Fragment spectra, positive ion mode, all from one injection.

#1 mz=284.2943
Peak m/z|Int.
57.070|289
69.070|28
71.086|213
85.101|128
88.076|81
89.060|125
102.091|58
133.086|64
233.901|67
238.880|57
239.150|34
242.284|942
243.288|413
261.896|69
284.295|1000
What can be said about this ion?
Tentative composition C18H38NO+. Possibly formed in the source. Estimated probability 0.82. Elutes at 353 s.
Peak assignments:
284.295 C18H38NO+ precursor
242.284 C16H36N+ (loss of C2H2O)
102.091 C5H12NO+
88.076 C4H10NO+
85.101 C6H13+
71.086 C5H11+
57.070 C4H9+

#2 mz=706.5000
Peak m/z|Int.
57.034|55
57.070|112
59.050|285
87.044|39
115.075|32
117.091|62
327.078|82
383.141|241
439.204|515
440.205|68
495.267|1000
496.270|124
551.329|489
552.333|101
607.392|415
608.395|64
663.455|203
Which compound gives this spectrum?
Tentative composition C42H69NNaO6+. This ion alone may not settle the call. Elutes at 355 s.

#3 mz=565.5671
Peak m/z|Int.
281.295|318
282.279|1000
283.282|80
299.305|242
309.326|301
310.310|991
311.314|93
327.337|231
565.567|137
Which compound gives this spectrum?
[M+H]+ of C36H72N2O2; probably N-[2-(hexadecanoylamino)ethyl]octadecanamide, CCCCCCCCCCCCCCCCCC(=O)NCCNC(=O)CCCCCCCCCCCCCCC or a near isomer. Estimated probability 0.73. Elutes at 357 s.
Peak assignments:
565.567 C36H73N2O2+ precursor
327.337 C20H43N2O+
310.310 C20H40NO+
309.326 C20H41N2+
299.305 C18H39N2O+
282.279 C18H36NO+
281.295 C18H37N2+
Structure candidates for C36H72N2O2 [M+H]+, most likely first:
N-[2-(hexadecanoylamino)ethyl]octadecanamide, CCCCCCCCCCCCCCCCCC(=O)NCCNC(=O)CCCCCCCCCCCCCCC: 73%
something else: 27%

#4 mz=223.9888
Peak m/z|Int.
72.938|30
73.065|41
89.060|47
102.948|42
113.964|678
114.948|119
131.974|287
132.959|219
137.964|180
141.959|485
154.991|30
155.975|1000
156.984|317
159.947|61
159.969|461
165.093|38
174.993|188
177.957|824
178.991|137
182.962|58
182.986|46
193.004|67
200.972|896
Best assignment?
Likely inorganic or metal-containing ion. Estimated probability 0.80. Elutes at 359 s.

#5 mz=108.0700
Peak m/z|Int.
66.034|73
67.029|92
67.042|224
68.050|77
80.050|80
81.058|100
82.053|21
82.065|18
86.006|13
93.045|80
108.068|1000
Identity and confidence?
By mass alone: 93.045 C5H5N2+, 80.050 C5H6N+, 68.050 C4H6N+, 67.029 C3H3N2+, 66.034 C4H4N+. Elutes at 359 s.

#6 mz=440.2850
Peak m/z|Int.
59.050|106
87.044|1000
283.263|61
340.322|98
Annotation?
Ranked ion formulas (unconfirmed): C20H42NO9+ (score 0.73, explains 82%). The first would be C20H38O9 as [M+NH4]+. Under C20H42NO9+: fragments: 283.263 C18H35O2+, 87.044 C4H7O2+, 59.050 C3H7O+. Elutes at 366 s.

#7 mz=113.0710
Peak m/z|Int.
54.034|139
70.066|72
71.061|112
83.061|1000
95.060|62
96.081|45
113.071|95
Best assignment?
C5H9N2O+; most likely C5H8N2O as [M+H]+. No structure assigned. Estimated probability 0.77. Elutes at 367 s.
Peak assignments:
113.071 C5H9N2O+ precursor
95.060 C5H7N2+ (loss of H2O)
83.061 C4H7N2+ (loss of CH2O)
71.061 C3H7N2+ (loss of C2H2O)
70.066 C4H8N+ (loss of HNCO)
54.034 C3H4N+ (loss of C2H5NO)

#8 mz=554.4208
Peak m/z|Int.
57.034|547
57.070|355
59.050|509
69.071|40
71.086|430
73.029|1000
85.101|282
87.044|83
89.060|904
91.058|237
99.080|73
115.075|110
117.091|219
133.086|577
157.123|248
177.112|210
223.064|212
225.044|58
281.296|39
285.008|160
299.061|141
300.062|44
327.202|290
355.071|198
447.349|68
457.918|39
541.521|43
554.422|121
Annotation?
By mass alone: 157.123 C9H17O2+, 117.091 C6H13O2+, 89.060 C4H9O2+, 87.044 C4H7O2+, 85.101 C6H13+, 73.029 C3H5O2+, 71.086 C5H11+, 59.050 C3H7O+, 57.070 C4H9+, 57.034 C3H5O+. Elutes at 368 s.

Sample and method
Acquired on: Q Exactive
Run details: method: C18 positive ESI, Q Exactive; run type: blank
Dataset: Amerindians UrbanizationGradient
Accession: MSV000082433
